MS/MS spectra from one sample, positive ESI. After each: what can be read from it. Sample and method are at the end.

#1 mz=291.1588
81.0704=51 [C6H9+]
95.0859=56 [C7H11+ (C10H12O4 lost)]
97.0653=39 [C6H9O+ (C11H14O3 lost)]
109.1014=40 [C8H13+ (C9H10O4 lost)]
121.1014=55
227.1432=92 [C16H19O+ (CH2O2 + H2O lost)]
229.1588=52 [C16H21O+ (CH2O3 lost)]
245.1539=74 [C16H21O2+ (CH2O2 lost)]
247.1695=43 [C16H23O2+ (CO2 lost)]
291.1585=100 [C17H23O4+ (precursor)]
Best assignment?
Likely formula C17H22O4 ([M+H]+, ion C17H23O4+). Observed at 7.9 min.

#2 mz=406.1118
74.0969=21
81.0704=16 [C6H9+]
95.0859=20 [C7H11+]
148.0504=15 [C7H6N3O+ (piece *Nc1ccc2[nH]c(=O)[nH]c2c1)]
150.0662=100 [C7H8N3O+ (piece *Nc1ccc2[nH]c(=O)[nH]c2c1)]
176.0454=21 [C8H6N3O2+ (piece *C(=O)Nc1ccc2[nH]c(=O)[nH]c2c1)]
202.0619=15
203.0560=51 [C9H7N4O2+]
230.0559=22 [C11H8N3O3+ (C7H7F3N2 lost)]
406.1113=18 [C18H15F3N5O3+ (precursor)]
Which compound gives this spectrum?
Likely CC(=O)C(N=Nc1ccccc1C(F)(F)F)C(=O)Nc1ccc2[nH]c(=O)[nH]c2c1 (C18H14F3N5O3, [M+H]+). Observed at 7.9 min.
Possible structures for C18H14F3N5O3 [M+H]+ (probability): CC(=O)C(N=Nc1ccccc1C(F)(F)F)C(=O)Nc1ccc2[nH]c(=O)[nH]c2c1: 0.72 | other: 0.28

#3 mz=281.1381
69.0341=65 [C4H5O+]
81.0705=53 [C6H9+]
91.0546=69 [C7H7+ (C8H14O5 lost)]
95.0858=71 [C7H11+ (C8H10O5 lost)]
107.0858=96 [C8H11+ (C7H10O5 lost)]
135.0805=100 [C9H11O+ (C6H10O4 lost)]
145.1011=71
181.1009=47 [C14H13+ (CH8O5 lost)]
195.1169=63
237.1636=43
Identity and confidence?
Likely formula C15H20O5 ([M+H]+, ion C15H21O5+). Observed at 7.9 min.

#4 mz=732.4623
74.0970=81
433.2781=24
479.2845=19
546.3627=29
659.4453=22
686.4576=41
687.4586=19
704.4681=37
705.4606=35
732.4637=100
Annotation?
Precursor loses CO to 704.4681, CH2O2 to 686.4576. Observed at 7.9 min.

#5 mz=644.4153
74.0969=61 [C4H12N+]
81.0703=31 [C6H9+]
86.0969=100 [C5H12N+]
95.0859=37 [C7H11+]
107.0857=22 [C8H11+]
109.1014=30 [C8H13+]
229.1586=25 [C16H21O+]
253.1945=32 [C19H25+]
299.2000=33 [C20H27O2+]
317.2108=48 [C20H29O3+]
What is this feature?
Tentative composition C37H58NO8+. Observed at 7.9 min.

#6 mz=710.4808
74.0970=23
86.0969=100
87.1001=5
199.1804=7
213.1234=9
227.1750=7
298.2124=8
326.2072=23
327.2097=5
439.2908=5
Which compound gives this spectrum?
By mass alone: 86.0969 C5H12N+, 74.0970 C4H12N+. Observed at 7.9 min.

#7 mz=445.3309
69.0704=37 [C5H9+]
71.0861=100 [C5H11+]
74.0970=44
81.0704=48 [C6H9+]
95.0860=57 [C7H11+]
107.0859=45 [C8H11+]
109.1014=47 [C8H13+]
121.1014=40
131.0855=50
133.1013=41
Which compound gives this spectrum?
Likely formula C28H44O4 ([M+H]+, ion C28H45O4+). Observed at 7.9 min.

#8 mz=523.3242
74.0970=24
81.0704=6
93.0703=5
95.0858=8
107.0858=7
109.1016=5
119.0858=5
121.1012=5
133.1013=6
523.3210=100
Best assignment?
By mass alone: 119.0858 C9H11+, 109.1016 C8H13+, 107.0858 C8H11+, 95.0858 C7H11+, 93.0703 C7H9+, 81.0704 C6H9+. Observed at 7.9 min.

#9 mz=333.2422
81.0704=25 [C6H9+]
107.0858=26 [C8H11+]
109.1014=50 [C8H13+]
123.1169=40
147.1168=34
149.0961=35
151.1117=33 [C10H15O+ (C11H18O2 lost)]
163.1116=25 [C11H15O+ (C10H18O2 lost)]
255.2104=100 [C19H27+ (C2H6O3 lost)]
273.2210=99 [C19H29O+ (C2H4O2 lost)]
What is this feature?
Likely formula C21H32O3 ([M+H]+, ion C21H33O3+). Observed at 7.9 min.

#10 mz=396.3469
57.0705=10 [C4H9+]
74.0969=100 [C4H12N+]
75.1002=5
296.1212=24
297.1244=5
340.1836=13
Best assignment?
Likely formula C24H45NO3 ([M+H]+, ion C24H46NO3+). Observed at 7.9 min.

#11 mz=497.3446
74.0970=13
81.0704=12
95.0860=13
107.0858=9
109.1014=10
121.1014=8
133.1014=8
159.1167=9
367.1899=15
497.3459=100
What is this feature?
By mass alone: 109.1014 C8H13+, 107.0858 C8H11+, 95.0860 C7H11+, 81.0704 C6H9+. Observed at 7.9 min.

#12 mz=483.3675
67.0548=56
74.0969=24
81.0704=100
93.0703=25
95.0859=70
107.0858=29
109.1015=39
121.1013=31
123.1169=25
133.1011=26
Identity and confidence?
By mass alone: 109.1015 C8H13+, 107.0858 C8H11+, 95.0859 C7H11+, 93.0703 C7H9+, 81.0704 C6H9+, 74.0969 C4H12N+. Observed at 8.0 min.

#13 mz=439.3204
69.0705=40 [C5H9+]
74.0970=100
81.0704=63 [C6H9+]
93.0704=38 [C7H9+]
95.0859=67 [C7H11+]
107.0858=50 [C8H11+]
109.1014=52 [C8H13+]
121.1013=50
133.1013=36
135.1169=43
What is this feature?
The ion is C29H43O3+. Observed at 8.0 min.

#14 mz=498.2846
74.0970=100 [C4H12N+]
81.0705=59 [C6H9+]
93.0702=46 [C7H9+]
95.0860=71 [C7H11+]
107.0859=52 [C8H11+]
109.1014=65 [C8H13+]
121.1013=55
133.1010=44
135.1170=38
187.1116=52 [C13H15O+]
What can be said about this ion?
Tentative composition C29H40NO6+. Observed at 8.0 min.

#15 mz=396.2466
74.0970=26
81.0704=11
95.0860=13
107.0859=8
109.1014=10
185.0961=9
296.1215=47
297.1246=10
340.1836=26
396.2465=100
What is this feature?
Precursor loses C4H8 to 340.1836. By mass alone: 109.1014 C8H13+, 107.0859 C8H11+, 95.0860 C7H11+, 81.0704 C6H9+, 74.0970 C4H12N+. Observed at 8.0 min.

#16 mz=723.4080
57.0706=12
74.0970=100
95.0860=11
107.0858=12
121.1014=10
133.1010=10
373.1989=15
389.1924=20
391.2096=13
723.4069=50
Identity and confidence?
By mass alone: 107.0858 C8H11+, 95.0860 C7H11+, 74.0970 C4H12N+. Observed at 8.0 min.

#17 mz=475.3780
74.0970=96
81.0704=71 [C6H9+]
95.0859=100 [C7H11+]
107.0857=63 [C8H11+]
109.1014=79 [C8H13+]
121.1013=60
133.1012=57
149.1324=85 [C11H17+]
189.1637=92 [C14H21+]
207.1741=86 [C14H23O+]
What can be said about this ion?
Tentative composition C30H51O4+. Likely class: Prenol lipids. Observed at 8.0 min.

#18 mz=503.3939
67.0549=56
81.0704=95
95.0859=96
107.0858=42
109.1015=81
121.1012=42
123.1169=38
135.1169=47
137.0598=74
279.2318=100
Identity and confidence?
By mass alone: 137.0598 C8H9O2+, 109.1015 C8H13+, 107.0858 C8H11+, 95.0859 C7H11+, 81.0704 C6H9+. Observed at 8.1 min.

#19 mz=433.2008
74.0970=77
81.0704=33 [C6H9+]
93.0703=26 [C7H9+]
95.0859=45 [C7H11+]
107.0856=26 [C8H11+]
109.1015=32 [C8H13+]
121.1013=33
279.0650=41 [C17H11O4+ (C10H18O lost)]
279.1013=100 [C18H15O3+ (C9H14O2 lost)]
433.1992=52 [C27H29O5+ (precursor)]
Annotation?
Tentative composition C27H29O5+. Observed at 8.1 min.

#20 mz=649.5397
95.0859=13 [C7H11+]
109.1014=12 [C8H13+]
121.1014=12
135.1169=9
149.1325=8 [C11H17+]
163.1481=12 [C12H19+]
191.1793=100 [C14H23+]
192.1828=17
271.2418=30 [C20H31+]
289.2524=17 [C20H33O+]
Annotation?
Tentative composition C40H73O6+. Observed at 8.1 min.
Possible structures (probability): CCCCCCC(O)CC=CCCCCCCCC(=O)OCCOCCOC(=O)CCCCCCCC=CCC(O)CCCCCC as [M+H-H2O]+: 0.10 | CCCCCCCCC=CCCCCCCCC(=O)OC(C)(CCC1C(C)(O)CCC2C(C)(C)CCCC21C)C(O)COC(C)=O as [M+H]+ (in silico): 0.05 | other: 0.85

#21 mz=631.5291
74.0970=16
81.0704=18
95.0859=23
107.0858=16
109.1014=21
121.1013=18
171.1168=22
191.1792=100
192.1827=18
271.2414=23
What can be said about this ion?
By mass alone: 109.1014 C8H13+, 107.0858 C8H11+, 95.0859 C7H11+, 81.0704 C6H9+. Observed at 8.1 min.

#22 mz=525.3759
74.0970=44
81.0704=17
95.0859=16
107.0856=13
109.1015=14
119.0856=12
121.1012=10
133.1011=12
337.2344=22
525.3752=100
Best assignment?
By mass alone: 119.0856 C9H11+, 109.1015 C8H13+, 107.0856 C8H11+, 95.0859 C7H11+, 81.0704 C6H9+. Observed at 8.1 min.

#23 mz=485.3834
67.0548=66 [C5H7+]
69.0705=53 [C5H9+]
81.0704=100 [C6H9+]
83.0860=28 [C6H11+]
93.0703=37 [C7H9+]
95.0859=98 [C7H11+]
107.0858=33 [C8H11+]
109.1014=48 [C8H13+]
121.1013=30
135.1168=35
What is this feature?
Tentative composition C28H53O6+. Observed at 8.1 min.

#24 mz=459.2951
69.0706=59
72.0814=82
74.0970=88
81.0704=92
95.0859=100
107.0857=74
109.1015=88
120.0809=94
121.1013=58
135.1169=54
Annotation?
By mass alone: 120.0809 C8H10N+, 109.1015 C8H13+, 107.0857 C8H11+, 95.0859 C7H11+, 81.0704 C6H9+. Observed at 8.1 min.

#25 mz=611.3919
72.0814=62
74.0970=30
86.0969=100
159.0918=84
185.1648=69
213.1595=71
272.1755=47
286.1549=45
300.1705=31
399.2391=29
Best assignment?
By mass alone: 159.0918 C10H11N2+, 86.0969 C5H12N+. Observed at 8.1 min.

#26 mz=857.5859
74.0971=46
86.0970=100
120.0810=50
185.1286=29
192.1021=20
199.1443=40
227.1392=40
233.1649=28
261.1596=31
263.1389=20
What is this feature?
By mass alone: 120.0810 C8H10N+, 86.0970 C5H12N+. Observed at 8.2 min.

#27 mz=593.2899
74.0970=100
81.0704=33 [C6H9+]
107.0494=39 [C7H7O+]
133.0648=30 [C9H9O+]
211.0752=49 [C14H11O2+]
223.0752=47 [C15H11O2+]
239.0701=54 [C15H11O3+]
249.0903=27
265.0852=30
311.1278=29 [C19H19O4+]
Identity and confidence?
Tentative composition C38H41O6+. Observed at 8.2 min.

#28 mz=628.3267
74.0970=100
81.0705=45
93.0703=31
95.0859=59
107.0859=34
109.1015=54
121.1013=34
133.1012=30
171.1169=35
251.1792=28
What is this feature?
By mass alone: 109.1015 C8H13+, 107.0859 C8H11+, 95.0859 C7H11+, 93.0703 C7H9+. Observed at 8.2 min.

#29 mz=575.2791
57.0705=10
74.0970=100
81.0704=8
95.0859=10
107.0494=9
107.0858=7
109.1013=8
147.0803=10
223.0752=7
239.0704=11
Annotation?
By mass alone: 147.0803 C10H11O+, 109.1013 C8H13+, 107.0858 C8H11+, 107.0494 C7H7O+, 95.0859 C7H11+, 81.0704 C6H9+, 74.0970 C4H12N+. Observed at 8.2 min.

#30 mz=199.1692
55.0549=38 [C4H7+ (C8H16O2 lost)]
69.0705=87 [C5H9+ (C7H14O2 lost)]
74.0970=100
83.0860=77 [C6H11+ (C6H12O2 lost)]
97.1016=56 [C7H13+ (C5H10O2 lost)]
107.0859=37 [C8H11+ (C4H12O2 lost)]
111.0808=44 [C7H11O+ (C5H12O lost)]
143.0857=40
145.1013=48
163.1481=38 [C12H19+ (2 H2O lost)]
Best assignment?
The ion is C12H23O2+. Observed at 8.2 min.
Possible structures (probability): 5-Dodecanolide, CCCCCCCC1CCCC(=O)O1 as [M+H]+: 0.30 | 3-hydroxylauric acid, CCCCCCCCCC(O)CC(=O)O as [M+H-H2O]+: 0.03 | other: 0.67

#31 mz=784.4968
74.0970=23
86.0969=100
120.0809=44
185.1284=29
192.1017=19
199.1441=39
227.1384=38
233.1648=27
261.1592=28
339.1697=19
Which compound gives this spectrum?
By mass alone: 120.0809 C8H10N+, 86.0969 C5H12N+, 74.0970 C4H12N+. Observed at 8.2 min.

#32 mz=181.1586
69.0705=63 [C5H9+ (C7H12O lost)]
72.9377=39
83.0860=34 [C6H11+ (C6H10O lost)]
107.0858=38 [C8H11+ (C4H10O lost)]
109.1014=32 [C8H13+ (C4H8O lost)]
113.9638=100
121.1012=37
131.9742=38
159.9691=34
181.1582=32 [C12H21O+ (precursor)]
Identity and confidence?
The ion is C12H21O+. Observed at 8.2 min.

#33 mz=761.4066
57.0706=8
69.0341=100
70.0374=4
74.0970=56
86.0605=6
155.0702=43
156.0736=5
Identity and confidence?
By mass alone: 155.0702 C8H11O3+, 86.0605 C4H8NO+, 74.0970 C4H12N+. Observed at 8.2 min.

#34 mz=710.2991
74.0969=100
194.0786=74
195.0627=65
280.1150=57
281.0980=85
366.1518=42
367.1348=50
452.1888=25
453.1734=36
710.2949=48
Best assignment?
By mass alone: 74.0969 C4H12N+. Observed at 8.2 min.

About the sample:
Source given for the study: environmental samples
Mass spectrometer: Q Exactive HF
Preparation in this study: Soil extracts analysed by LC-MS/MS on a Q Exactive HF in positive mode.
Method: positive mode LC-MS/MS, Q Exactive HF
Setting: forest
Material: forest soil
Dataset: Tuebingen Forest Soil Meta-Metabolome
Repository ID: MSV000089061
